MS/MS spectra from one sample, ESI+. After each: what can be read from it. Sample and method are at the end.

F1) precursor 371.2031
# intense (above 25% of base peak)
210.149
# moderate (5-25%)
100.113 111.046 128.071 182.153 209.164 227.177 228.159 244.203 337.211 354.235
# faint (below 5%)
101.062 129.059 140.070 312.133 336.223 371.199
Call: Low-mass fragments fit 111.046 C6H7O2+, 100.113 C6H14N+. Retention time: 7.2 min.

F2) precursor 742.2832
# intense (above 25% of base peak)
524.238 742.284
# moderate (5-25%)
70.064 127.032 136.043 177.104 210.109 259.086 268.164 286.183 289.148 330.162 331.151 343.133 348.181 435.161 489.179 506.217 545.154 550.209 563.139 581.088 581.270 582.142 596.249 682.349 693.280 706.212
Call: Low-mass fragments fit 70.064 C4H8N+. Candidate ion formulas, none certain: C41H44NO12+ (score 0.15, explains 76%). Retention time: 7.3 min.

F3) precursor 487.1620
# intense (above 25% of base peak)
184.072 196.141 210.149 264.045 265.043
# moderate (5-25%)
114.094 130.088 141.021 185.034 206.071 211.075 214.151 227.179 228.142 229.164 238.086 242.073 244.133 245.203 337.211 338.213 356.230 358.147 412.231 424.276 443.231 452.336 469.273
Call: Low-mass fragments fit 114.094 C6H12NO+. Retention time: 7.2 min.

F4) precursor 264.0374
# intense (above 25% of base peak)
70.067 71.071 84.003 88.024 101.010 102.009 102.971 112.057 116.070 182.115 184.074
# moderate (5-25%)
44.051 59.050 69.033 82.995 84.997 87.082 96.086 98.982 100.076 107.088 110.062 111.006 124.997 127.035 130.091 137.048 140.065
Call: Losses from the precursor: HPO3 to 184.074. Low-mass fragments fit 70.067 C4H8N+, 59.050 C3H7O+. Retention time: 7.2 min.

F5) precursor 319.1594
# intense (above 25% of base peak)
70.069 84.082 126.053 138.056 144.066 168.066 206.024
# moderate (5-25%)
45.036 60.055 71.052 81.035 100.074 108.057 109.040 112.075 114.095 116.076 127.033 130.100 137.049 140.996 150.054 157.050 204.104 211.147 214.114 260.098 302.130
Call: Low-mass fragments fit 84.082 C5H10N+, 81.035 C5H5O+. Retention time: 7.3 min.

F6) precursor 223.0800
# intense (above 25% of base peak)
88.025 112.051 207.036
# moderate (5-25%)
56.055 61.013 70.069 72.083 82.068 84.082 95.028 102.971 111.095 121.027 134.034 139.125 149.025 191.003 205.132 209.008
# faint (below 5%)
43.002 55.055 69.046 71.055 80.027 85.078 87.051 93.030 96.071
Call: Not annotated. Retention time: 7.2 min.

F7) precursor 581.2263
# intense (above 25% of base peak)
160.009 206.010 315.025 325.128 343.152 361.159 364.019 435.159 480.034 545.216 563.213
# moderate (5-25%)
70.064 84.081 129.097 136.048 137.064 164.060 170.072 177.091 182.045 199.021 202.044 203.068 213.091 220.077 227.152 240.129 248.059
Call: Low-mass fragments fit 84.081 C5H10N+, 70.064 C4H8N+. Retention time: 7.3 min.

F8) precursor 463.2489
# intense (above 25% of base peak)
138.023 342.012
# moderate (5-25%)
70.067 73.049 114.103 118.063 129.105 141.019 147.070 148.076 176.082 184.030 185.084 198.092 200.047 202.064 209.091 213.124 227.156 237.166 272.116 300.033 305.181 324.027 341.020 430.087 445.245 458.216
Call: Losses from the precursor: H2O to 445.245. Low-mass fragments fit 70.067 C4H8N+. Retention time: 7.3 min.

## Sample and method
Organism: Haliotis discus hannai
MS platform: ABI Sciex 5600 TripleTOF
Study design: Juvenile Pacific abalone were acclimated at 10 °C or 30 °C for 62 days, then exposed to acute 31 °C heat stress. Hepatopancreas metabolomes were compared before and after heat exposure to study metabolic adaptation to heat.
Run details: method: positive ion mode, HILIC; treatment: 31 °C acute heat for 3 hours; material: hepatopancreas; acclimation: 30 °C for 62 days; chromatography: HILIC; Acquity UPLC BEH Amide (100 x 2.1mm, 1.7µm)
Data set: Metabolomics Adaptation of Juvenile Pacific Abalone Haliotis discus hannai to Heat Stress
